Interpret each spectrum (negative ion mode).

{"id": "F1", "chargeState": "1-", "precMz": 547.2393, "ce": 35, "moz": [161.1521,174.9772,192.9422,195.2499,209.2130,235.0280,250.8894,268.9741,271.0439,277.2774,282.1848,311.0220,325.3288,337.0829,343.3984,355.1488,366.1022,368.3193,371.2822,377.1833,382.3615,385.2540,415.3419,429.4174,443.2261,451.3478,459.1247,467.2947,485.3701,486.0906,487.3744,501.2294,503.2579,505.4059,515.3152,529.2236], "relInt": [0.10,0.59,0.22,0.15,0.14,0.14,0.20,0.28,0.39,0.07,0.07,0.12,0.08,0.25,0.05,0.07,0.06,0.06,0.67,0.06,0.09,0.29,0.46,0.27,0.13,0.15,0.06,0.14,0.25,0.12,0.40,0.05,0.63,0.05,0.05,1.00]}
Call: Ion formula probably C25H39O13-. This scan alone may not settle the call. Some main peaks are unassigned, so the spectrum may be mixed. RT = 43.4 min

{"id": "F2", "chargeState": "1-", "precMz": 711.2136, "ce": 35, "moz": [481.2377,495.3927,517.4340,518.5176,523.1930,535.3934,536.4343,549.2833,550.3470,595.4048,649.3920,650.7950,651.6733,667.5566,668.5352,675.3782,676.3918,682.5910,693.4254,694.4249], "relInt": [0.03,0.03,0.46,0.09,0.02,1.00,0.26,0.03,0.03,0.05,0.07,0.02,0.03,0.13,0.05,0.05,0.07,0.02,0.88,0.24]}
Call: Ion formula probably C32H39O18-. Some main peaks are unassigned, so the spectrum may be mixed. RT = 43.5 min

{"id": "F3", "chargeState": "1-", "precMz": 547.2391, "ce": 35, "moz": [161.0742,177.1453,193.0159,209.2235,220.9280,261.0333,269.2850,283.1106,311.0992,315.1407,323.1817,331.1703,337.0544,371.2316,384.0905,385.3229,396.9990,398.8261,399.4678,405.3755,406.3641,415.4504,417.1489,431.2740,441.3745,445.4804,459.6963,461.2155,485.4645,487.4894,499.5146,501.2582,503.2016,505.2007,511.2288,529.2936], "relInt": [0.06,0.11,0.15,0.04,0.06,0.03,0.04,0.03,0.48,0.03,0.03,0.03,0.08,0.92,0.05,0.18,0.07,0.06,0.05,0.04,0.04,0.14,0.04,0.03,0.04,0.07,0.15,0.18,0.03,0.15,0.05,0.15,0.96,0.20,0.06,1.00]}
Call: Ion formula probably C25H39O13-. This scan alone may not settle the call. Some main peaks are unassigned, so the spectrum may be mixed. RT = 43.5 min

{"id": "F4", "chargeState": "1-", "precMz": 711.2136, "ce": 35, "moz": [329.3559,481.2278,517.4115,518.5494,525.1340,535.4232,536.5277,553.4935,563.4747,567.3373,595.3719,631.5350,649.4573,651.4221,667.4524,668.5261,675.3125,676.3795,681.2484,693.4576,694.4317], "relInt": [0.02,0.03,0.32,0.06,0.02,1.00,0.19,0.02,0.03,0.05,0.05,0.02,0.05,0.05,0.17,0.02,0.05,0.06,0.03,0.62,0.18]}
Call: Ion formula probably C32H39O18-. Some main peaks are unassigned, so the spectrum may be mixed. RT = 43.5 min

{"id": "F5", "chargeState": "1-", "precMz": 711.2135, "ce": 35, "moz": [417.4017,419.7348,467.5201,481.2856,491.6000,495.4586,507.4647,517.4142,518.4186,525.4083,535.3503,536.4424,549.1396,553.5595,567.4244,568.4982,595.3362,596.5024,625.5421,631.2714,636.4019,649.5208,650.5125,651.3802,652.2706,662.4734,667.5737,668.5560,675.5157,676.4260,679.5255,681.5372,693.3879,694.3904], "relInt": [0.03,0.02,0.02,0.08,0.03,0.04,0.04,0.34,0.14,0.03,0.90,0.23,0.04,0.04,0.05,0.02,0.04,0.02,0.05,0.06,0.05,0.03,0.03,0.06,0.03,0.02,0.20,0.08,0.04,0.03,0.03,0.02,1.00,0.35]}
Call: Ion formula probably C32H39O18-. Some main peaks are unassigned, so the spectrum may be mixed. RT = 43.5 min

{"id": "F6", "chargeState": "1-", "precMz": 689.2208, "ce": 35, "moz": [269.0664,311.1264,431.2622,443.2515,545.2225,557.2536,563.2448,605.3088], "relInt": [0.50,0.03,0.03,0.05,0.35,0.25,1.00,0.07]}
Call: Candidate ion formulas, none certain: C33H41N2O10S2-, score 0.10. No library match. RT = 43.8 min

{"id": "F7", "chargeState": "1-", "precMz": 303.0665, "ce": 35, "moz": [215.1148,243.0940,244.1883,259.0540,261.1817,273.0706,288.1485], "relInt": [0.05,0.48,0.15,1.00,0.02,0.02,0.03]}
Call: Tentatively Melphalan, NC(Cc1ccc(N(CCCl)CCCl)cc1)C(=O)O (C13H18Cl2N2O2, [M-H]-). Confidence 0.56. RT = 43.8 min.
Fragment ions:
- 259.0540 C12H15Cl2NO-•

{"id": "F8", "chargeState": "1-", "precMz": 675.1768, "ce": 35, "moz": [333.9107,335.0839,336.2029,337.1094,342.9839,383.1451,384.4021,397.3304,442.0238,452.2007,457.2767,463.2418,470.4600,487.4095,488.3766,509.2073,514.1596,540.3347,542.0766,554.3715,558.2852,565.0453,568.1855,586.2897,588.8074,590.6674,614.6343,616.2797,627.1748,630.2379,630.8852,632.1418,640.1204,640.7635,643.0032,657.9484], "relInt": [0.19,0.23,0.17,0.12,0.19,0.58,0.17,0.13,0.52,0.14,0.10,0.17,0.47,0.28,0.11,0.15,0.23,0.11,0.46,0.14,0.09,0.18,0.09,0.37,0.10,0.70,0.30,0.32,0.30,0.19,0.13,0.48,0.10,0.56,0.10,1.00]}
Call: Ion formula probably C28H35O19-. Some main peaks are unassigned, so the spectrum may be mixed. RT = 44.0 min

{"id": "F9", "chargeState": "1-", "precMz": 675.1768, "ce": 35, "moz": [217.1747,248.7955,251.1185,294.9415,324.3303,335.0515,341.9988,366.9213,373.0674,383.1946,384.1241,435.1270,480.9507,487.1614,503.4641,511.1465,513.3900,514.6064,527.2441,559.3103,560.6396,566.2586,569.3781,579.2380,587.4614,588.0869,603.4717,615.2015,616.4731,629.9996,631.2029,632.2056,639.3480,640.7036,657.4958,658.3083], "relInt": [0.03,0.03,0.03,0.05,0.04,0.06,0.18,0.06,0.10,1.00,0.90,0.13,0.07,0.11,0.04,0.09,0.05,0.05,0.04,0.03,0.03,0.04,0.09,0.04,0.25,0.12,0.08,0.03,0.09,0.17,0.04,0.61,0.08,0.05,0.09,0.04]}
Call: Candidate ion formulas, none certain: C22H36N4O18P-, score 0.53. If right, neutral C22H37N4O18P, [M-H]-. Assuming C22H36N4O18P-: assigned ions: 341.9988 C7H9N3O11P-, 335.0515 C14H11N2O8-. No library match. RT = 44.0 min

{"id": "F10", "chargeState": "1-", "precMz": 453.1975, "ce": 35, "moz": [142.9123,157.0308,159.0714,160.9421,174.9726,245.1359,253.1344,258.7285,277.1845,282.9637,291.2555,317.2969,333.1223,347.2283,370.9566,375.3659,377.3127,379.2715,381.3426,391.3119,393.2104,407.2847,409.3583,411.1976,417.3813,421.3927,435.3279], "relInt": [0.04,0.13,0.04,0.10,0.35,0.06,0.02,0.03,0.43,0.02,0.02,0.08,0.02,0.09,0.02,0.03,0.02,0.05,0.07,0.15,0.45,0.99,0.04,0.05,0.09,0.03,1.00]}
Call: Ion formula probably C19H33O12-. Some main peaks are unassigned, so the spectrum may be mixed. RT = 44.2 min

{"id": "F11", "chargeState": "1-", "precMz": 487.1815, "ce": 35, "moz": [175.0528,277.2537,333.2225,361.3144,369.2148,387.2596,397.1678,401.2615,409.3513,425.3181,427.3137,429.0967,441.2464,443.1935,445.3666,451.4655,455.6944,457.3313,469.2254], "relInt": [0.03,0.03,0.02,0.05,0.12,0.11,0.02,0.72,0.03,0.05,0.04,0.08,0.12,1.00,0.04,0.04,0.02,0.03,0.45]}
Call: Ion formula probably C22H31O12-. Some main peaks are unassigned, so the spectrum may be mixed. RT = 44.3 min

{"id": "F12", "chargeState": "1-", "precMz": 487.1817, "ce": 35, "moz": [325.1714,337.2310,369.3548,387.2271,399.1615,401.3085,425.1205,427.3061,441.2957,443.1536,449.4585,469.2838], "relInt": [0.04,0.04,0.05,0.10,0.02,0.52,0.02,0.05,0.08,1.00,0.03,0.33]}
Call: Ion formula probably C22H31O12-. RT = 44.3 min

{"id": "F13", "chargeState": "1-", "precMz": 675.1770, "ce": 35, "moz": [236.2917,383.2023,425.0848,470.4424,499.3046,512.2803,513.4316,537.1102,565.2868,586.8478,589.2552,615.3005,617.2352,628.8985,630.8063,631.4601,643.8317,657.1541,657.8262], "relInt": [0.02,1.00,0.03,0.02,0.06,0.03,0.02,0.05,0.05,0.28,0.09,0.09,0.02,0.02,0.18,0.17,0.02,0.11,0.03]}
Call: Candidate ion formulas, none certain: C28H35O19-, score 0.45. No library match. RT = 44.4 min

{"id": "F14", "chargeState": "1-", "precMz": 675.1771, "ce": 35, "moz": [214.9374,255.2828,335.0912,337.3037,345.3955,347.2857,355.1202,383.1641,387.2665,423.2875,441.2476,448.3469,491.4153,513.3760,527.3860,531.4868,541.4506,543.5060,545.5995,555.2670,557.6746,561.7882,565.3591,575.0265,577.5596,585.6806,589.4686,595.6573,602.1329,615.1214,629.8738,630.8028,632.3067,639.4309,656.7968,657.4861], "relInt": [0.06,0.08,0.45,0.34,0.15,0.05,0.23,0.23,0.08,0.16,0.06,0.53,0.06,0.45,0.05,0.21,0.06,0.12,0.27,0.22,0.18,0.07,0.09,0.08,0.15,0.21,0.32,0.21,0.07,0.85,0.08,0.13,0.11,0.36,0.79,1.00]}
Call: Ion formula probably C28H35O19-. Some main peaks are unassigned, so the spectrum may be mixed. RT = 44.4 min

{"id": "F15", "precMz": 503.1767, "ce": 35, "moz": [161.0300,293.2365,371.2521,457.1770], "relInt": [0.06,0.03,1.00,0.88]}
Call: Ion formula probably C22H31O13-. Some main peaks are unassigned, so the spectrum may be mixed. The spectrum may be mixed. RT = 44.5 min

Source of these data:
Listed for the study as a whole: Petroselinum crispum, blank sample
Instrument: LTQ-FT (Thermo Fisher Scientific)
Sample: tissue: shoot; cultivar: Paramount; organism: Petroselinum crispum; treatment: cultivation shelf grown, 15N labeled
Dataset: LC-MS analysis of parsley
